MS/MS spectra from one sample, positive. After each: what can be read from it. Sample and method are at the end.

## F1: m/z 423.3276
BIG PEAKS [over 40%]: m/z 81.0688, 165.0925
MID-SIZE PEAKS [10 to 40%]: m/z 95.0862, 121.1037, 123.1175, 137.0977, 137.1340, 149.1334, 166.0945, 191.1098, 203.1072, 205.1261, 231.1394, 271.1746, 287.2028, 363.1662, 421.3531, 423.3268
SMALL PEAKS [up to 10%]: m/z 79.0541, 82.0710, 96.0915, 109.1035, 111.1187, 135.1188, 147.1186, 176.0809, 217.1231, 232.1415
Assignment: Ion formula probably C29H43O2+. RT = 479 s.
Possible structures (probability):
  0.07 Vatiquinone, CC(C)=CCCC(C)=CCCC(C)=CCCC(C)(O)CCC1=C(C)C(=O)C(C)=C(C)C1=O as [M+H-H2O]+
  0.06 CC(C=CC1C(C)CCCC1(C)C)=CC=CC1(C)CCc2c(C)c(O)c(C)c(C)c2O1 as [M+H]+
  0.04 CC(C)=CCCC(C)=CCCC(C)=CC=CC1(C)CCc2c(C)c(O)c(C)c(C)c2O1 as [M+H]+ (in silico)
  0.83 not listed
Annotated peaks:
  423.3268: precursor
  287.2028: C19H27O2+
  231.1394: C15H19O2+
  217.1231: C14H17O2+
  203.1072: C13H15O2+
  165.0925: C10H13O2+
  149.1334: C11H17+
  147.1186: C11H15+
  137.1340: C10H17+
  137.0977: C9H13O+
  135.1188: C10H15+
  123.1175: C9H15+
  111.1187: C8H15+
  95.0862: C7H11+
  79.0541: C6H7+

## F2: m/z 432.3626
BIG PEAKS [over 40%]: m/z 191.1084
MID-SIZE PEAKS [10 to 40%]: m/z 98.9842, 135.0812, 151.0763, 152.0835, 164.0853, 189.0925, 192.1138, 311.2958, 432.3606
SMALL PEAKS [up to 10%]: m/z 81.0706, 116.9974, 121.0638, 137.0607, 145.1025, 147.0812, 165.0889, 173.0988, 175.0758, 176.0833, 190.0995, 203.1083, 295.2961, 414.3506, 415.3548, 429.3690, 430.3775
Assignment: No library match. Ranked ion formulas (unconfirmed): C26H46N3O2+ 0.34. RT = 456 s

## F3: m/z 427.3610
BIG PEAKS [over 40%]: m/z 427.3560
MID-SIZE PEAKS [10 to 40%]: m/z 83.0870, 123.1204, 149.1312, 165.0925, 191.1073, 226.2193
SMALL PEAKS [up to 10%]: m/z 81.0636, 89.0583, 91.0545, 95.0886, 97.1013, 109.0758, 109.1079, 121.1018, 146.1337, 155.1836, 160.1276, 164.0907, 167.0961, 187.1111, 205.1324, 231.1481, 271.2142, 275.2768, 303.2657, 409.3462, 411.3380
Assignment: Ion formula probably C29H47O2+. This scan alone may not settle the call. RT = 466 s

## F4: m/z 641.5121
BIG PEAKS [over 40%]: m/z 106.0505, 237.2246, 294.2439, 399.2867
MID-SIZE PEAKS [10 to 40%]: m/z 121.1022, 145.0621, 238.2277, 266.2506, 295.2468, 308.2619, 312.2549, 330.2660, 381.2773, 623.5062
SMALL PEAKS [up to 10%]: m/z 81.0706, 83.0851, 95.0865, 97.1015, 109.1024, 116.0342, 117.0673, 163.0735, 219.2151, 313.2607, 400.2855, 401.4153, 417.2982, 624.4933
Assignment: C36H69N2O7+; most likely C36H68N2O7 as [M+H]+. No structure assigned. Class: Carboxylic acids and derivatives. RT = 472 s.
Possible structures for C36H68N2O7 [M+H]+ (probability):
  0.14 Topostin D (D640), CCCCCCCCCCCCCC(CC(=O)NCC(=O)NC(CO)C(=O)O)OC(=O)CCCCCCCCCCCC(C)C
  0.14 CC(C)CCCCCCCCCCCC(=O)OC(CCCCCCCCCCC(C)C)CC(=O)NCC(=O)NC(CO)C(=O)O
  0.04 NAGlySer 15:0/16:0, CCCCCCCCCCCCCCC(=O)OC(CCCCCCCC)CCCCCCC(=O)NCC(=O)NC(CO)C(=O)O
  0.68 not listed
Annotated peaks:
  623.5062: C36H67N2O6+ (H2O lost)
  417.2982: C21H41N2O6+
  399.2867: C21H39N2O5+
  381.2773: C21H37N2O4+
  330.2660: C18H36NO4+
  312.2549: C18H34NO3+
  308.2619: C19H34NO2+
  294.2439: C18H32NO2+
  266.2506: C17H32NO+
  237.2246: C16H29O+
  163.0735: C5H11N2O4+
  145.0621: C5H9N2O3+
  121.1022: C9H13+
  117.0673: C4H9N2O2+
  116.0342: C4H6NO3+
  109.1024: C8H13+
  106.0505: C3H8NO3+
  97.1015: C7H13+
  95.0865: C7H11+
  83.0851: C6H11+
  81.0706: C6H9+

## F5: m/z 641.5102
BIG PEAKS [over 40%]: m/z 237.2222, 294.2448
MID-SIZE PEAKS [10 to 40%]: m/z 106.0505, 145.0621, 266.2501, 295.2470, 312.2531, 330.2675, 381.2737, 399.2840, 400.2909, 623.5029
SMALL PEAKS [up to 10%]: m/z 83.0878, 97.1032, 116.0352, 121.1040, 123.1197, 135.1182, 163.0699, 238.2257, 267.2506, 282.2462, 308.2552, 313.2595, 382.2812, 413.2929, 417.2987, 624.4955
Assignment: C36H69N2O7+; most likely C36H68N2O7 as [M+H]+. No structure assigned. RT = 474 s.
Possible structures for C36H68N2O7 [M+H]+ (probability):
  0.21 Topostin D (D640), CCCCCCCCCCCCCC(CC(=O)NCC(=O)NC(CO)C(=O)O)OC(=O)CCCCCCCCCCCC(C)C
  0.20 CC(C)CCCCCCCCCCCC(=O)OC(CCCCCCCCCCC(C)C)CC(=O)NCC(=O)NC(CO)C(=O)O
  0.13 NAGlySer 15:0/16:0, CCCCCCCCCCCCCCC(=O)OC(CCCCCCCC)CCCCCCC(=O)NCC(=O)NC(CO)C(=O)O
  0.46 not listed
Annotated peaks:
  623.5029: C36H67N2O6+ (H2O lost)
  417.2987: C21H41N2O6+
  382.2812: C18H40NO7+
  330.2675: C18H36NO4+
  312.2531: C18H34NO3+
  294.2448: C18H32NO2+
  282.2462: C17H32NO2+
  266.2501: C17H32NO+
  237.2222: C16H29O+
  145.0621: C5H9N2O3+
  135.1182: C10H15+
  116.0352: C4H6NO3+
  106.0505: C3H8NO3+
  97.1032: C7H13+

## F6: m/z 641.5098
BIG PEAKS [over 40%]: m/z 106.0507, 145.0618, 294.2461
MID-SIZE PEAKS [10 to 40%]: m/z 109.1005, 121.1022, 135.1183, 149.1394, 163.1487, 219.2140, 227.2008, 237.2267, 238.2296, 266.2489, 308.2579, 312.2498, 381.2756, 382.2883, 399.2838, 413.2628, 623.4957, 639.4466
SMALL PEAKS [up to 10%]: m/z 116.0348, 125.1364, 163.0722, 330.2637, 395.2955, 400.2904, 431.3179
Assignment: C36H69N2O7+; most likely C36H68N2O7 as [M+H]+. No structure assigned. RT = 470 s.
Possible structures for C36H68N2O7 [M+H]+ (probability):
  0.13 CC(C)CCCCCCCCCCCC(=O)OC(CCCCCCCCCCC(C)C)CC(=O)NCC(=O)NC(CO)C(=O)O
  0.11 NAGlySer 15:0/16:0, CCCCCCCCCCCCCCC(=O)OC(CCCCCCCC)CCCCCCC(=O)NCC(=O)NC(CO)C(=O)O
  0.09 Topostin D (D640), CCCCCCCCCCCCCC(CC(=O)NCC(=O)NC(CO)C(=O)O)OC(=O)CCCCCCCCCCCC(C)C
  0.67 not listed
Annotated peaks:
  431.3179: C22H43N2O6+
  395.2955: C22H39N2O4+
  381.2756: C21H37N2O4+
  330.2637: C18H36NO4+
  308.2579: C19H34NO2+
  294.2461: C18H32NO2+
  266.2489: C17H32NO+
  227.2008: C14H27O2+
  219.2140: C16H27+
  163.1487: C12H19+
  163.0722: C5H11N2O4+
  145.0618: C5H9N2O3+
  135.1183: C10H15+
  121.1022: C9H13+
  116.0348: C4H6NO3+
  109.1005: C8H13+
  106.0507: C3H8NO3+

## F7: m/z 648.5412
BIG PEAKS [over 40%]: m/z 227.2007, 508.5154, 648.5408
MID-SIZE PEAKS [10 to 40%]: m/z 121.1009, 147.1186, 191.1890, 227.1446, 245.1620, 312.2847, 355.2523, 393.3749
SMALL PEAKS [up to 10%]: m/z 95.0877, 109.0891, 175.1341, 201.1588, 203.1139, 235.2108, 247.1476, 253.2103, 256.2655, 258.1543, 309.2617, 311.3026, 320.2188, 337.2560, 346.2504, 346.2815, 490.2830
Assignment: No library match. No formula scored well. Small ions: 147.1186 C11H15+. RT = 478 s

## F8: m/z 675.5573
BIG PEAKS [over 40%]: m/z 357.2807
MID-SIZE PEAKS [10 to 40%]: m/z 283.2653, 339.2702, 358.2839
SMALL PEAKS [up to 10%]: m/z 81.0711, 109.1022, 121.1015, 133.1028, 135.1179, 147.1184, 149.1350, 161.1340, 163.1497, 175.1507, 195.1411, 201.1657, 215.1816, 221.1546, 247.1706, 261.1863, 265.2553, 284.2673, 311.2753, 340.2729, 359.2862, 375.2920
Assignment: C42H75O6+; most likely C42H74O6 as [M+H]+. No structure assigned. RT = 463 s.
Possible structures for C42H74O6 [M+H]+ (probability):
  0.08 CCCCCCC(O)CCCCCCCCCCC(=O)OC1CCC2(C)C(CCC3C2CC(O)C2(C)C(C(C)CCC(=O)O)CCC32)C1 (in silico)
  0.06 CCCCCCC(O)CCCCCCCCCCC(=O)OC1CCC2(C)C(C1)CC(O)C1C2CCC2(C)C(C(C)CCC(=O)O)CCC12 (in silico)
  0.86 not listed
Annotated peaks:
  357.2807: C24H37O2+
  339.2702: C24H35O+
  283.2653: C18H35O2+
  265.2553: C18H33O+
  147.1184: C11H15+

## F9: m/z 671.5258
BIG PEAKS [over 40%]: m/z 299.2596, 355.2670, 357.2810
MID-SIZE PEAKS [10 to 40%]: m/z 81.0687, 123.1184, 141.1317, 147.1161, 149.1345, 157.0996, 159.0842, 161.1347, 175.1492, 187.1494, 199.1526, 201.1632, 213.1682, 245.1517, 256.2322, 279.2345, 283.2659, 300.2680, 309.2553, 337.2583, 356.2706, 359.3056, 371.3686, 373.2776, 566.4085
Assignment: C42H71O6+; most likely C42H70O6 as [M+H]+. No structure assigned. RT = 455 s.
Annotated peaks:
  373.2776: C24H37O3+
  371.3686: C27H47+
  357.2810: C24H37O2+
  355.2670: C24H35O2+
  337.2583: C17H37O6+
  299.2596: C18H35O3+
  283.2659: C18H35O2+
  279.2345: C18H31O2+
  201.1632: C15H21+
  187.1494: C14H19+
  175.1492: C13H19+
  161.1347: C12H17+
  149.1345: C11H17+
  123.1184: C9H15+

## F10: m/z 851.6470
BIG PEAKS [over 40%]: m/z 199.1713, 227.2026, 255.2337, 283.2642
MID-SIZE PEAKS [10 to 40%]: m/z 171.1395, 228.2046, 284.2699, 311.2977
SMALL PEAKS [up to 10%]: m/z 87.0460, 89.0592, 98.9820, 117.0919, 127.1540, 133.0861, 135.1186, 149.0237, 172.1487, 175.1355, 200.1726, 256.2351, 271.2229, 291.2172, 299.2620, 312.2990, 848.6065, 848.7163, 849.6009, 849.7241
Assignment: Ion formula probably C46H91O13+. Another ion of the same compound would help confirm this. RT = 472 s.
Annotated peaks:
  311.2977: C20H39O2+
  283.2642: C18H35O2+
  255.2337: C16H31O2+
  227.2026: C14H27O2+
  199.1713: C12H23O2+
  171.1395: C10H19O2+

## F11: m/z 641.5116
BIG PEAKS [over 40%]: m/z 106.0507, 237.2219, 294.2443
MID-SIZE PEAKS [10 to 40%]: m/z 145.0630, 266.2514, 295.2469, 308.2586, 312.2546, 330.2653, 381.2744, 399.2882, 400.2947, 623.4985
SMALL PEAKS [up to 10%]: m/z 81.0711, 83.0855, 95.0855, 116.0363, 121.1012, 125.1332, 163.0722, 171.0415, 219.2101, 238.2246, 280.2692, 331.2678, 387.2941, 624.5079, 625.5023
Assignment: C36H69N2O7+; most likely C36H68N2O7 as [M+H]+. No structure assigned. RT = 475 s.
Possible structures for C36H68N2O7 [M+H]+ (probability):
  0.14 Topostin D (D640), CCCCCCCCCCCCCC(CC(=O)NCC(=O)NC(CO)C(=O)O)OC(=O)CCCCCCCCCCCC(C)C
  0.14 CC(C)CCCCCCCCCCCC(=O)OC(CCCCCCCCCCC(C)C)CC(=O)NCC(=O)NC(CO)C(=O)O
  0.04 NAGlySer 15:0/16:0, CCCCCCCCCCCCCCC(=O)OC(CCCCCCCC)CCCCCCC(=O)NCC(=O)NC(CO)C(=O)O
  0.68 not listed
Annotated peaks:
  623.4985: C36H67N2O6+ (H2O lost)
  399.2882: C21H39N2O5+
  330.2653: C18H36NO4+
  312.2546: C18H34NO3+
  308.2586: C19H34NO2+
  294.2443: C18H32NO2+
  266.2514: C17H32NO+
  237.2219: C16H29O+
  219.2101: C16H27+
  163.0722: C5H11N2O4+
  145.0630: C5H9N2O3+
  125.1332: C9H17+
  121.1012: C9H13+
  116.0363: C4H6NO3+
  106.0507: C3H8NO3+
  95.0855: C7H11+
  83.0855: C6H11+
  81.0711: C6H9+

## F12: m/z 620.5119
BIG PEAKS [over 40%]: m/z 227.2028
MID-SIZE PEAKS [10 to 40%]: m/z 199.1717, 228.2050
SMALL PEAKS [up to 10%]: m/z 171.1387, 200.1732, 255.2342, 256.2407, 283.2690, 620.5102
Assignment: Tentatively CCCCCCCCCCCC(=O)OCCOCCOCCOCCOCCOC(=O)CCCCCCCCCCC or a related isomer (C34H66O8, [M+NH4]+). RT = 478 s.
Possible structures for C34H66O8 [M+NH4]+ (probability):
  0.57 CCCCCCCCCCCC(=O)OCCOCCOCCOCCOCCOC(=O)CCCCCCCCCCC
  0.43 not listed
Annotated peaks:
  620.5102: precursor
  255.2342: C16H31O2+
  227.2028: C14H27O2+
  199.1717: C12H23O2+

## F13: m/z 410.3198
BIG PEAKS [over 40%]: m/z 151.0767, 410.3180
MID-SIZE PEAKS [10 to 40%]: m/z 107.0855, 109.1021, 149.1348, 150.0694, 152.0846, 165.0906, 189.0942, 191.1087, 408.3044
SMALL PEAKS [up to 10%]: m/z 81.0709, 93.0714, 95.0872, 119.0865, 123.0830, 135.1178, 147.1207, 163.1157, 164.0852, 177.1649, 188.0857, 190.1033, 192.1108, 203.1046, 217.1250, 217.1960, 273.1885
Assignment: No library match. No formula scored well. Small ions: 149.1348 C11H17+, 135.1178 C10H15+, 119.0865 C9H11+, 109.1021 C8H13+, 95.0872 C7H11+, 93.0714 C7H9+, 81.0709 C6H9+. RT = 463 s

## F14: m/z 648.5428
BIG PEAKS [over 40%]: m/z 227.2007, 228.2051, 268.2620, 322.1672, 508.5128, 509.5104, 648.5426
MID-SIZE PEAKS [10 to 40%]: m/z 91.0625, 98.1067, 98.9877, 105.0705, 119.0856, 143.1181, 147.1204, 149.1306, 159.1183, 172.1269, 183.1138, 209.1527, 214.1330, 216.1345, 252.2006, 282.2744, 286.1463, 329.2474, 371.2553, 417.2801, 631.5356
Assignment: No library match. No formula scored well. Small ions: 159.1183 C12H15+, 105.0705 C8H9+. RT = 479 s

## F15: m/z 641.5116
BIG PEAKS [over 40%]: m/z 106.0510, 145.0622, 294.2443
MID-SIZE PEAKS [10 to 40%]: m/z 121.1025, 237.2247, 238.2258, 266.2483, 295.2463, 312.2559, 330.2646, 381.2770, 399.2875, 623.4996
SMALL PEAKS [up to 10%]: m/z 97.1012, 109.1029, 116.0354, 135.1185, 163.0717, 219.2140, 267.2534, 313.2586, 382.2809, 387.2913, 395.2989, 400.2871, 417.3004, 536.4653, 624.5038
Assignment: C36H69N2O7+; most likely C36H68N2O7 as [M+H]+. No structure assigned. Class: Carboxylic acids and derivatives. RT = 473 s.
Possible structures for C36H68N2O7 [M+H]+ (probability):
  0.14 Topostin D (D640), CCCCCCCCCCCCCC(CC(=O)NCC(=O)NC(CO)C(=O)O)OC(=O)CCCCCCCCCCCC(C)C
  0.14 CC(C)CCCCCCCCCCCC(=O)OC(CCCCCCCCCCC(C)C)CC(=O)NCC(=O)NC(CO)C(=O)O
  0.04 NAGlySer 15:0/16:0, CCCCCCCCCCCCCCC(=O)OC(CCCCCCCC)CCCCCCC(=O)NCC(=O)NC(CO)C(=O)O
  0.68 not listed
Annotated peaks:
  623.4996: C36H67N2O6+ (H2O lost)
  417.3004: C21H41N2O6+
  399.2875: C21H39N2O5+
  381.2770: C21H37N2O4+
  330.2646: C18H36NO4+
  312.2559: C18H34NO3+
  294.2443: C18H32NO2+
  266.2483: C17H32NO+
  237.2247: C16H29O+
  219.2140: C16H27+
  163.0717: C5H11N2O4+
  145.0622: C5H9N2O3+
  135.1185: C10H15+
  121.1025: C9H13+
  116.0354: C4H6NO3+
  106.0510: C3H8NO3+

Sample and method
Organism: Homo sapiens
MS platform: maXis
Preparation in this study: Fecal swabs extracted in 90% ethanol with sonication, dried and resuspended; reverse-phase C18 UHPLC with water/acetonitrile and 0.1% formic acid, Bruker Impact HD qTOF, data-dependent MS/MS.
Extract: 90% ethanol
Material: feces (swab extract)
Data set: AMG 500 09202016
Keywords: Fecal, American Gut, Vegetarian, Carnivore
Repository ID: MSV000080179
